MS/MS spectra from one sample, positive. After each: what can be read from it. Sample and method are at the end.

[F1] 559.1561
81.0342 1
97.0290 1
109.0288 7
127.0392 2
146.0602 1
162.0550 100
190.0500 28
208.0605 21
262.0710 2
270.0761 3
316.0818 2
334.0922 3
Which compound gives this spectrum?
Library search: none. Tentative formulas, best first: C26H27N2O12+ (score 0.33, explains 100%). By mass alone: 109.0288 C6H5O2+. Retention time: 4.3 min.

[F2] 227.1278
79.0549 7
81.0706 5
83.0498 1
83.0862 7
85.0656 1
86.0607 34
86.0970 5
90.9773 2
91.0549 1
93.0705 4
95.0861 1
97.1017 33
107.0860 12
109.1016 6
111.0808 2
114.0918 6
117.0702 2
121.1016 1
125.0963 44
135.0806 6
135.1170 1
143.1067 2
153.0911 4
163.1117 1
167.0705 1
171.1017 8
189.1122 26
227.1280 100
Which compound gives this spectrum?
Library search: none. No confident formula. Mass differences fit C6H10O4 to 81.0706. By mass alone: 109.1016 C8H13+, 107.0860 C8H11+, 97.1017 C7H13+, 93.0705 C7H9+, 86.0970 C5H12N+, 83.0862 C6H11+, 81.0706 C6H9+, 79.0549 C6H7+. Retention time: 4.4 min.

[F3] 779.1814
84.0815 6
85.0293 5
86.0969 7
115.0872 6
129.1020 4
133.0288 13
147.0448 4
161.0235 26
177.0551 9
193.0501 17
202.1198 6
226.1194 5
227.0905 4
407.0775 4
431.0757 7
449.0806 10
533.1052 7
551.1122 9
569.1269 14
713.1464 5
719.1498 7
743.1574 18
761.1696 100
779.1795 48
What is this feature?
Likely formula C36H36O18 ([M+Na]+, ion C36H36NaO18+). Another ion of the same compound would help confirm this. Confidence 0.86. Retention time: 4.1 min.
Peak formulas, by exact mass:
  m/z 85.0293 C4H5O2+
  m/z 133.0288 C8H5O2+
  m/z 147.0448 C9H7O2+
  m/z 161.0235 C9H5O3+
  m/z 177.0551 C10H9O3+
  m/z 193.0501 C10H9O4+
  m/z 407.0775 C22H15O8+
  m/z 449.0806 C13H21O17+
  m/z 533.1052 C26H22NaO11+
  m/z 569.1269 C26H26NaO13+
  m/z 761.1696 C36H34NaO17+ (loss of H2O)
  m/z 779.1795 C36H36NaO18+ (precursor)

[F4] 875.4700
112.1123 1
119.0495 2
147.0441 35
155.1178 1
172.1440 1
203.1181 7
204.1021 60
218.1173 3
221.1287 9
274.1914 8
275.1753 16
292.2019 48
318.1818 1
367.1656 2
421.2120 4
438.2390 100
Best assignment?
Ion formula probably C50H63N6O8+. Confidence 0.67. Retention time: 4.2 min.
Peak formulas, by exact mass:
  m/z 147.0441 C9H7O2+
  m/z 203.1181 C12H15N2O+
  m/z 204.1021 C12H14NO2+
  m/z 221.1287 C12H17N2O2+
  m/z 274.1914 C16H24N3O+
  m/z 275.1753 C16H23N2O2+
  m/z 292.2019 C16H26N3O2+
  m/z 438.2390 C25H32N3O4+

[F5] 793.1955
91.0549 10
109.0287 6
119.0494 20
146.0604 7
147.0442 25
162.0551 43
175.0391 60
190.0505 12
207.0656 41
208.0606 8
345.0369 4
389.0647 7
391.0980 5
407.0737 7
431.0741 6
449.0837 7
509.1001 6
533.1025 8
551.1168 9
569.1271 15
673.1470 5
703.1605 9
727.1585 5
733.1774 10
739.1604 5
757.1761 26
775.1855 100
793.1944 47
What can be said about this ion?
[M+Na]+ of C37H38O18; a weak lead is COc1cc(C=CC(=O)OC2C(c3c(O)c(C4OCC(O)C(O)C4O)c(O)c4c(=O)cc(-c5ccc(O)cc5)oc34)OC(CO)C(O)C2O)cc(OC)c1O or something close to it. Class: Flavonoids. Confidence 0.52. Retention time: 4.4 min.
Peak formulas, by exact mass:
  m/z 91.0549 C7H7+
  m/z 109.0287 C6H5O2+
  m/z 119.0494 C8H7O+
  m/z 147.0442 C9H7O2+
  m/z 175.0391 C10H7O3+
  m/z 207.0656 C11H11O4+
  m/z 345.0369 C18H10NaO6+
  m/z 391.0980 C26H15O4+
  m/z 407.0737 C20H16NaO8+
  m/z 431.0741 C22H16NaO8+
  m/z 449.0837 C22H18NaO9+
  m/z 551.1168 C26H24NaO12+
  m/z 569.1271 C26H26NaO13+
  m/z 775.1855 C37H36NaO17+ (loss of H2O)
  m/z 793.1944 C37H38NaO18+ (precursor)

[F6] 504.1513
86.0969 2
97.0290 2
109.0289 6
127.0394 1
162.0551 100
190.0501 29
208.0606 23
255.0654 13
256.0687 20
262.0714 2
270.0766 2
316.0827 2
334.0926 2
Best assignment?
Ion formula probably C24H26NO11+. Confidence 0.81. Retention time: 4.3 min.
Peak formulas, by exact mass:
  m/z 109.0289 C6H5O2+
  m/z 162.0551 C9H8NO2+
  m/z 190.0501 C10H8NO3+
  m/z 208.0606 C10H10NO4+
  m/z 255.0654 C15H11O4+

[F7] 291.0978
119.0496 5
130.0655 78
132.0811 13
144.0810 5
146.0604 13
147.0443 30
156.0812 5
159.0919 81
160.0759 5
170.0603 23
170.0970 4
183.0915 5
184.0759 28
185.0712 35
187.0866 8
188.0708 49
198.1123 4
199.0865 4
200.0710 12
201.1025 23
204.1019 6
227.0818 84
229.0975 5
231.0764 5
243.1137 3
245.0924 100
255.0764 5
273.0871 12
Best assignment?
Tentatively Malonyltryptophan, O=C(O)CC(=O)NC(Cc1c[nH]c2ccccc12)C(=O)O (C14H14N2O5, [M+H]+). Class: Carboxylic acids and derivatives. Confidence 0.68. Retention time: 4.1 min.
Peak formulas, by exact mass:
  m/z 119.0496 C8H7O+
  m/z 130.0655 C9H8N+
  m/z 132.0811 C9H10N+
  m/z 144.0810 C10H10N+
  m/z 146.0604 C9H8NO+
  m/z 147.0443 C9H7O2+
  m/z 156.0812 C11H10N+
  m/z 159.0919 C10H11N2+
  m/z 160.0759 C10H10NO+
  m/z 170.0603 C11H8NO+
  m/z 183.0915 C12H11N2+
  m/z 184.0759 C12H10NO+
  m/z 185.0712 C11H9N2O+
  m/z 187.0866 C11H11N2O+
  m/z 188.0708 C11H10NO2+
  m/z 200.0710 C12H10NO2+ (loss of C2H5NO3)
  m/z 201.1025 C12H13N2O+ (loss of C2H2O4)
  m/z 204.1019 C12H14NO2+ (loss of C2HNO3)
  m/z 227.0818 C13H11N2O2+ (loss of CH2O2 + H2O)
  m/z 229.0975 C13H13N2O2+ (loss of CH2O3)
  m/z 231.0764 C12H11N2O3+ (loss of C2H4O2)
  m/z 245.0924 C13H13N2O3+ (loss of CH2O2)
  m/z 255.0764 C14H11N2O3+ (loss of 2 H2O)
  m/z 273.0871 C14H13N2O4+ (loss of H2O)
Structure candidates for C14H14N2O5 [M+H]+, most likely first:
  Malonyltryptophan, O=C(O)CC(=O)NC(Cc1c[nH]c2ccccc12)C(=O)O: 0.68
  something else: 0.32

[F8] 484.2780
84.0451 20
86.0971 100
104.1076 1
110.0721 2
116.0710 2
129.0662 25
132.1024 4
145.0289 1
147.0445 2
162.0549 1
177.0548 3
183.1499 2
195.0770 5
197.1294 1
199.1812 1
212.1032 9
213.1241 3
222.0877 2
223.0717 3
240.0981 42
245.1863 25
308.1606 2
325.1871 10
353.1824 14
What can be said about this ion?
Likely formula C22H37N5O7 ([M+H]+, ion C22H38N5O7+). Confidence 0.86. Retention time: 4.4 min.
Peak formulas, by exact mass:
  m/z 84.0451 C4H6NO+
  m/z 86.0971 C5H12N+
  m/z 129.0662 C5H9N2O2+
  m/z 132.1024 C6H14NO2+
  m/z 195.0770 C9H11N2O3+
  m/z 212.1032 C9H14N3O3+
  m/z 240.0981 C10H14N3O4+
  m/z 245.1863 C12H25N2O3+
  m/z 325.1871 C15H25N4O4+
  m/z 353.1824 C16H25N4O5+
Structure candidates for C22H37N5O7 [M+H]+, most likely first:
  CCC(C)C(NC(=O)C(NC(=O)C(CCC(N)=O)NC(=O)C1CCC(=O)N1)C(C)CC)C(=O)O (in silico): 0.06
  CCC(C)C(NC(=O)C(CCC(N)=O)NC(=O)C1CCC(=O)N1)C(=O)NC(CC(C)C)C(=O)O (in silico): 0.04
  something else: 0.90

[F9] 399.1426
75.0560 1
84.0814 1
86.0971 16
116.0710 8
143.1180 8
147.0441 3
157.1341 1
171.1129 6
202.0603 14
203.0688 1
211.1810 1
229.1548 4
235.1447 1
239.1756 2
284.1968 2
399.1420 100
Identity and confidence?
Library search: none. No confident formula. By mass alone: 116.0710 C5H10NO2+, 86.0971 C5H12N+, 84.0814 C5H10N+. Often a marker: 86.0971 (leucine or isoleucine immonium); isomers are possible. Retention time: 4.2 min.

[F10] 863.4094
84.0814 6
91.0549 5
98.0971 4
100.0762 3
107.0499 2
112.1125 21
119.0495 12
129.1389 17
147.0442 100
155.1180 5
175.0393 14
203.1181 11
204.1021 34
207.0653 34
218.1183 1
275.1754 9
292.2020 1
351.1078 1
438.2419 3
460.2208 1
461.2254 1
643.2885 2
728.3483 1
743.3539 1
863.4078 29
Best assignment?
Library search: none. No confident formula. By mass alone: 129.1389 C7H17N2+, 112.1125 C7H14N+, 84.0814 C5H10N+. Retention time: 4.2 min.

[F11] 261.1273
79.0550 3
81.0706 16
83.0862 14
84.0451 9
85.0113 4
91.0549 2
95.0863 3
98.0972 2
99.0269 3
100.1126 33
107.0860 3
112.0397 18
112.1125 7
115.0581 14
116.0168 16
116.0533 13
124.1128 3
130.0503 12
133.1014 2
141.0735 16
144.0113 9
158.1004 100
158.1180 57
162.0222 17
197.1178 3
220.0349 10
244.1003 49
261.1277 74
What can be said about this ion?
[M+H]+ of C11H20N2O3S; a weak lead is 2-[(2-pentyl-1,3-thiazolidine-4-carbonyl)amino]acetic acid, CCCCCC1NC(C(=O)NCC(=O)O)CS1 or something close to it. Confidence 0.66. Retention time: 4.5 min.
Peak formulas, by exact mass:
  m/z 81.0706 C6H9+
  m/z 83.0862 C6H11+
  m/z 84.0451 C4H6NO+
  m/z 100.1126 C6H14N+
  m/z 112.0397 C5H6NO2+
  m/z 112.1125 C7H14N+
  m/z 115.0581 C6H11S+
  m/z 116.0168 C4H6NOS+
  m/z 116.0533 C5H10NS+
  m/z 130.0503 C5H8NO3+
  m/z 141.0735 C8H13S+
  m/z 144.0113 C5H6NO2S+
  m/z 158.1004 C8H16NS+
  m/z 158.1180 C8H16NO2+
  m/z 162.0222 C5H8NO3S+ (loss of C6H13N)
  m/z 244.1003 C11H18NO3S+ (loss of NH3)
  m/z 261.1277 C11H21N2O3S+ (precursor)
Structure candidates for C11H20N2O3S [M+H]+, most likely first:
  2-[(2-pentyl-1,3-thiazolidine-4-carbonyl)amino]acetic acid, CCCCCC1NC(C(=O)NCC(=O)O)CS1: 0.66
  something else: 0.34

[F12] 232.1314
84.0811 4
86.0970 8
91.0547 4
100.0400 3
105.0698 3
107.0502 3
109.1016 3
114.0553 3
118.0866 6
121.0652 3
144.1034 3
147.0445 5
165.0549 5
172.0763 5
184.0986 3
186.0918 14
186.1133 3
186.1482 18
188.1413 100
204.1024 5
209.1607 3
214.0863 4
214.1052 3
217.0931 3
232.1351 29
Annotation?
Likely formula C12H19NO2 ([M+Na]+, ion C12H19NNaO2+). Another ion of the same compound would help confirm this. Confidence 0.77. Retention time: 4.5 min.
Peak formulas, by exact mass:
  m/z 86.0970 C5H12N+
  m/z 118.0866 C5H12NO2+
  m/z 188.1413 C11H19NNa+ (loss of CO2)

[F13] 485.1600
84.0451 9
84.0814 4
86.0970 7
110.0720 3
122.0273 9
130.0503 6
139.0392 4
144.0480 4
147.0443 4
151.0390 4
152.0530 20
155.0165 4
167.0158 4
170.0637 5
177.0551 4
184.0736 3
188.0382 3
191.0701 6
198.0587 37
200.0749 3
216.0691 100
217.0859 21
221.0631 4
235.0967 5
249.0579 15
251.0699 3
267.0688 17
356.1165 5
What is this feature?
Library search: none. Tentative formulas, best first: C21H29N2O9S+ (score 0.30, explains 100%). By mass alone: 130.0503 C5H8NO3+, 86.0970 C5H12N+, 84.0451 C4H6NO+. Retention time: 4.3 min.

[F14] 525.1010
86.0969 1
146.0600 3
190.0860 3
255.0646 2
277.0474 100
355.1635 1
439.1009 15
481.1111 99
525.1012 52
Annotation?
[M+Na]+ of C24H22O12; probably Malonyldaidzin, O=C(O)CC(=O)OCC1OC(Oc2ccc3c(=O)c(-c4ccc(O)cc4)coc3c2)C(O)C(O)C1O or a near isomer. Confidence 0.83. Retention time: 4.5 min.
Peak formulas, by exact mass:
  m/z 277.0474 C15H10NaO4+
  m/z 439.1009 C21H20NaO9+ (loss of C3H2O3)
  m/z 481.1111 C23H22NaO10+ (loss of CO2)
  m/z 525.1012 C24H22NaO12+ (precursor)
Structure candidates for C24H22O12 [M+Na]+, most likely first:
  Malonyldaidzin, O=C(O)CC(=O)OCC1OC(Oc2ccc3c(=O)c(-c4ccc(O)cc4)coc3c2)C(O)C(O)C1O: 0.27
  O=C(O)CC(=O)OCC1OC(Oc2cc(O)c3c(=O)cc(-c4ccccc4)oc3c2)C(O)C(O)C1O: 0.14
  O=C(O)CC(=O)OCC1OC(Oc2cc(O)c3c(=O)c(-c4ccccc4)coc3c2)C(O)C(O)C1O: 0.05
  O=C(O)CC(=O)OCC1OC(Oc2cccc3c(=O)c(-c4ccc(O)cc4)coc23)C(O)C(O)C1O: 0.04
  something else: 0.50

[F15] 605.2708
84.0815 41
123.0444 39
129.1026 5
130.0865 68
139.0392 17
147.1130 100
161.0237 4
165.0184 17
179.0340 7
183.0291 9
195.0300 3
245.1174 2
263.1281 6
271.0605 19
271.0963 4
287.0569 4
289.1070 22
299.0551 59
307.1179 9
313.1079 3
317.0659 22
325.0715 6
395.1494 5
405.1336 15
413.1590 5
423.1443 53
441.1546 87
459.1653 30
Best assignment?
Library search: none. No confident formula. By mass alone: 147.1130 C6H15N2O2+, 130.0865 C6H12NO2+, 129.1026 C6H13N2O+, 123.0444 C7H7O2+, 84.0815 C5H10N+. Often a marker: 84.0815 (lysine or pipecolate immonium); isomers are possible. Retention time: 4.4 min.

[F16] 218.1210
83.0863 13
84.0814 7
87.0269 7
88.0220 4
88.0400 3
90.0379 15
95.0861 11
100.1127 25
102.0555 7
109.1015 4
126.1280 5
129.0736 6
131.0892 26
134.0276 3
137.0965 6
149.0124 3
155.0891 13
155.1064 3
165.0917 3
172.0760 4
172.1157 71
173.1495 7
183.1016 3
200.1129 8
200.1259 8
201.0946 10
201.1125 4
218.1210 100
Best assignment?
Tentatively 2-pentyl-1,3-thiazinane-4-carboxylic acid, CCCCCC1NC(C(=O)O)CCS1 (C10H19NO2S, [M+H]+). Confidence 0.51. Retention time: 4.1 min.
Peak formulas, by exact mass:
  m/z 83.0863 C6H11+
  m/z 84.0814 C5H10N+
  m/z 87.0269 C4H7S+
  m/z 88.0220 C3H6NS+
  m/z 88.0400 C3H6NO2+
  m/z 90.0379 C3H8NS+
  m/z 95.0861 C7H11+
  m/z 100.1127 C6H14N+
  m/z 102.0555 C4H8NO2+
  m/z 109.1015 C8H13+
  m/z 126.1280 C8H16N+ (loss of C2H4O2S)
  m/z 129.0736 C7H13S+ (loss of C3H7NO2)
  m/z 131.0892 C7H15S+ (loss of C3H5NO2)
  m/z 134.0276 C4H8NO2S+ (loss of C6H12)
  m/z 137.0965 C9H13O+ (loss of CH7NOS)
  m/z 155.0891 C9H15S+ (loss of CH5NO2)
  m/z 155.1064 C9H15O2+ (loss of CH5NS)
  m/z 172.1157 C9H18NS+ (loss of CH2O2)
  m/z 201.0946 C10H17O2S+ (loss of NH3)
  m/z 218.1210 C10H20NO2S+ (precursor)
Structure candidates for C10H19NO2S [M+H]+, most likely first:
  2-pentyl-1,3-thiazinane-4-carboxylic acid, CCCCCC1NC(C(=O)O)CCS1: 0.51
  2-pentan-2-yl-1,3-thiazinane-4-carboxylic acid, CCCC(C)C1NC(C(=O)O)CCS1: 0.10
  CC(C)CC1(C)NC(C(=O)O)CCS1: 0.04
  something else: 0.35

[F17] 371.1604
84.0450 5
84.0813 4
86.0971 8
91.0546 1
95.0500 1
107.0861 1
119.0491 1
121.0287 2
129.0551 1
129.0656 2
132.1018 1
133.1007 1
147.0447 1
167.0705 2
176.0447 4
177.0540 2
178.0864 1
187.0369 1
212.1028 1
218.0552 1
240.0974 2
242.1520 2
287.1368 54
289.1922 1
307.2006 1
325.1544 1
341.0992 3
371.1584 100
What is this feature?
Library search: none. No confident formula. By mass alone: 86.0971 C5H12N+, 84.0813 C5H10N+, 84.0450 C4H6NO+. Often a marker: 86.0971 (leucine or isoleucine immonium); isomers are possible. Retention time: 4.1 min.

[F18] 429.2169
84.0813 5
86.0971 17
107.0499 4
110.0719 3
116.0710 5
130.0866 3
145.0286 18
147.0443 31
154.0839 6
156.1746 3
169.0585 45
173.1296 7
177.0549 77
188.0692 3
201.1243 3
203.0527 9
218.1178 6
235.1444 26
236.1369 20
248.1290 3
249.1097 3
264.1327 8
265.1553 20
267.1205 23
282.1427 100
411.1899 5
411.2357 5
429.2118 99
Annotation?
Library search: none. No confident formula. By mass alone: 116.0710 C5H10NO2+, 86.0971 C5H12N+, 84.0813 C5H10N+. Often a marker: 86.0971 (leucine or isoleucine immonium); isomers are possible. Retention time: 4.3 min.

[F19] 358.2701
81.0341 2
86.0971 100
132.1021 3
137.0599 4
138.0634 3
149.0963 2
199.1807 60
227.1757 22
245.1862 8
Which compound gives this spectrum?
Likely formula C18H35N3O4 ([M+H]+, ion C18H36N3O4+). Confidence 0.99. Retention time: 4.5 min.
Peak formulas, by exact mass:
  m/z 86.0971 C5H12N+
  m/z 137.0599 C8H9O2+
  m/z 199.1807 C11H23N2O+
  m/z 227.1757 C12H23N2O2+
  m/z 245.1862 C12H25N2O3+
Structure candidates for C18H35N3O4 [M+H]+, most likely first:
  Leu-leu-leu, CC(C)CC(N)C(=O)NC(CC(C)C)C(=O)NC(CC(C)C)C(=O)O: 0.15
  Ile-Ile-Ile, CCC(C)C(N)C(=O)NC(C(=O)NC(C(=O)O)C(C)CC)C(C)CC: 0.04
  something else: 0.81

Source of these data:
Sample origin: Mus musculus
Mass spectrometer: Q Exactive
Preparation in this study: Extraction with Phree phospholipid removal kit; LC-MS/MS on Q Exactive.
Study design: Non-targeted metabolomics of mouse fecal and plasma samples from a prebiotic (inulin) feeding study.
Extract: Phree phospholipid removal kit
Treatment: inulin prebiotic
Project: Plasma and Fecal Samples
Keywords: metabolomics, plasma
